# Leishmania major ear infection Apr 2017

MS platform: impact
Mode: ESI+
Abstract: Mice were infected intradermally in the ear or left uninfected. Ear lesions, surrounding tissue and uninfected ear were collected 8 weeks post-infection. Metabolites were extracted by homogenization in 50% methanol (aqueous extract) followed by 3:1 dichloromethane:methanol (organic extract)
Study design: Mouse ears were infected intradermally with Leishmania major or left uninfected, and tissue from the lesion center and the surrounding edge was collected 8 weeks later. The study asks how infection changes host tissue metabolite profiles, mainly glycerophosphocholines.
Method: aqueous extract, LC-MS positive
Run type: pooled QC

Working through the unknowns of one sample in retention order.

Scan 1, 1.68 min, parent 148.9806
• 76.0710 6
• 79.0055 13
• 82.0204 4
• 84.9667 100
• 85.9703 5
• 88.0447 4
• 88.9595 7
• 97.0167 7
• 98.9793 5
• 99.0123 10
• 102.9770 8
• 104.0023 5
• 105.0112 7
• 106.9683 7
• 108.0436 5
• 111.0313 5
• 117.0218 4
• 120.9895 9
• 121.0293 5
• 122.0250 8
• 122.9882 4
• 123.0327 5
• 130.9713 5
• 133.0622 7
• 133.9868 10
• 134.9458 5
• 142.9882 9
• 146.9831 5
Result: Likely inorganic or metal-containing ion. A better scan would help confirm this.

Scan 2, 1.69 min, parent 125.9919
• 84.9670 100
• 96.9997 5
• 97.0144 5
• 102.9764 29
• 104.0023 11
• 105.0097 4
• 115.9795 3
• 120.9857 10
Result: Likely inorganic or metal-containing ion.

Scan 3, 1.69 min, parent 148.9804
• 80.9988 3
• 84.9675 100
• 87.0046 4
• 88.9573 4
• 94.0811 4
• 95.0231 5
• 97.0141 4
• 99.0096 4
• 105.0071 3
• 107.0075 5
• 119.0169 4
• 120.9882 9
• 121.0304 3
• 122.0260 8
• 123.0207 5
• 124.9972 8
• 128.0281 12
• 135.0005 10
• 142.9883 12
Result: Likely inorganic or metal-containing ion. A better scan would help confirm this.

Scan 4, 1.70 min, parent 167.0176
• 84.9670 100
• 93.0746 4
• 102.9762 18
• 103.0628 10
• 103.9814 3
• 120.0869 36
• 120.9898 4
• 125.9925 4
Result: Likely inorganic or metal-containing ion. A better scan would help confirm this.

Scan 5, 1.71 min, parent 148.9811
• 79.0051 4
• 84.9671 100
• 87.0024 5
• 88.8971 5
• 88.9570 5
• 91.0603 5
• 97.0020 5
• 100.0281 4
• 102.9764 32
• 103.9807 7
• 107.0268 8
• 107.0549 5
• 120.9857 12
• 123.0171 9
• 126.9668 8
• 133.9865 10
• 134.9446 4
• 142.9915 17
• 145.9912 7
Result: Likely inorganic or metal-containing ion. A better scan would help confirm this.

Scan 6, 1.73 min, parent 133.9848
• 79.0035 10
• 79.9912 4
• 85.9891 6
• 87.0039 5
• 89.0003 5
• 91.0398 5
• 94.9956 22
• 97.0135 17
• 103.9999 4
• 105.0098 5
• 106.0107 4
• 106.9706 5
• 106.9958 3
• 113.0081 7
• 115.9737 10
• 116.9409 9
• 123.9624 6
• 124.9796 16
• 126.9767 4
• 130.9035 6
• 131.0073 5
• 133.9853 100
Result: Neutral losses: H2O to 115.9737.

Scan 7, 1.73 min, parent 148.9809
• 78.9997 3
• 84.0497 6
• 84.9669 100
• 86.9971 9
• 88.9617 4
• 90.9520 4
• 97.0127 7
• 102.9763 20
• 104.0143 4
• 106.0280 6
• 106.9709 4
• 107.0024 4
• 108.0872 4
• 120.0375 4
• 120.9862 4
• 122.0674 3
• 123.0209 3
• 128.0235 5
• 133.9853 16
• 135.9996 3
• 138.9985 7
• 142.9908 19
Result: Likely inorganic or metal-containing ion. A better scan would help confirm this.

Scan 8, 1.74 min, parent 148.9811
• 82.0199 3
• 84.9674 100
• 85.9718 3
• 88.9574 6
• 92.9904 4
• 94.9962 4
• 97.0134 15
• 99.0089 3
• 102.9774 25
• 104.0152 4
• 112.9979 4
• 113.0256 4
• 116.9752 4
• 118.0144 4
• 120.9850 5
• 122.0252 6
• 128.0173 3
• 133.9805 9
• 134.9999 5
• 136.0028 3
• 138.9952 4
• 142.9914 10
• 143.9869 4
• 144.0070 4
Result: Likely inorganic or metal-containing ion. A better scan would help confirm this.

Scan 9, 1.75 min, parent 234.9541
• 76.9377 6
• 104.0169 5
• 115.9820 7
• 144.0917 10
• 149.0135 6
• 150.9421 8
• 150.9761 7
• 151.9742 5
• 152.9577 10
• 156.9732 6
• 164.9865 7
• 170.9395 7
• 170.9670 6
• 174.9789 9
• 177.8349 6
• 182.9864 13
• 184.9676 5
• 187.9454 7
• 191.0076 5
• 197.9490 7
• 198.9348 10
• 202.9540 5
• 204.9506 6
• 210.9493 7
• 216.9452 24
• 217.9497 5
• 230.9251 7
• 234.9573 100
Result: Neutral losses: H2O to 216.9452, 2 H2O to 198.9348, CH2O2 + H2O to 170.9395.

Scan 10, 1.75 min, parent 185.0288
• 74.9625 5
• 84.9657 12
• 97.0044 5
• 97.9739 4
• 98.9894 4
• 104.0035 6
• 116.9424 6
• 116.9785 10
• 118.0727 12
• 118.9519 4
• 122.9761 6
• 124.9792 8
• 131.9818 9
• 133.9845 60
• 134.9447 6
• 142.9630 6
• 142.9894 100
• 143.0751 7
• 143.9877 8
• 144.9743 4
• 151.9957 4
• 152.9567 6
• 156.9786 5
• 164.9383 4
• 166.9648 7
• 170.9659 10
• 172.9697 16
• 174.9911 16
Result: Likely inorganic or metal-containing ion.

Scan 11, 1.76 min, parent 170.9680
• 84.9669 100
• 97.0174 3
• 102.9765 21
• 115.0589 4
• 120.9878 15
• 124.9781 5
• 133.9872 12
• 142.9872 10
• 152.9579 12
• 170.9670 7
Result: Likely inorganic or metal-containing ion.

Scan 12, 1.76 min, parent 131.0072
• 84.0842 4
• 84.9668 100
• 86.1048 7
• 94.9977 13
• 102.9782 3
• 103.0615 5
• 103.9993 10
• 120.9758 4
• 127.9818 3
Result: Likely inorganic or metal-containing ion. A better scan would help confirm this.

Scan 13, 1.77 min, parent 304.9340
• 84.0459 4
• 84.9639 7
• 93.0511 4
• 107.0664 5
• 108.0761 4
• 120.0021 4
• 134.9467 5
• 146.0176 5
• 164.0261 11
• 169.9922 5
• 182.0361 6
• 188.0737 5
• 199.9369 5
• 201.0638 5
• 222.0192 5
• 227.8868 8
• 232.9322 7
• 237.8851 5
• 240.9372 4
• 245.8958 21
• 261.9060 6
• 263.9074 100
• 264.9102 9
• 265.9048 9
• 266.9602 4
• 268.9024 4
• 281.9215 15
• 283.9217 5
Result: Likely inorganic or metal-containing ion. A better scan would help confirm this.

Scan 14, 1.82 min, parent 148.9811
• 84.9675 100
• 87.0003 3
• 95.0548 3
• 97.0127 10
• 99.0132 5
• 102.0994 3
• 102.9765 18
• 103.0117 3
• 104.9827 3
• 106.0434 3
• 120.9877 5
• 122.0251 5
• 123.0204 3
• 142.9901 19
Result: Likely inorganic or metal-containing ion. A better scan would help confirm this.

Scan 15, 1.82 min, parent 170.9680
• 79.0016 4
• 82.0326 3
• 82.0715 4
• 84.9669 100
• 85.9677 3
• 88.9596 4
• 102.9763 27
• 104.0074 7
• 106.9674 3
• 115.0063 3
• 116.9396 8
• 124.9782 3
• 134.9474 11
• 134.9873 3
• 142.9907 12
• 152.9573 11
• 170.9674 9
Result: Likely inorganic or metal-containing ion.
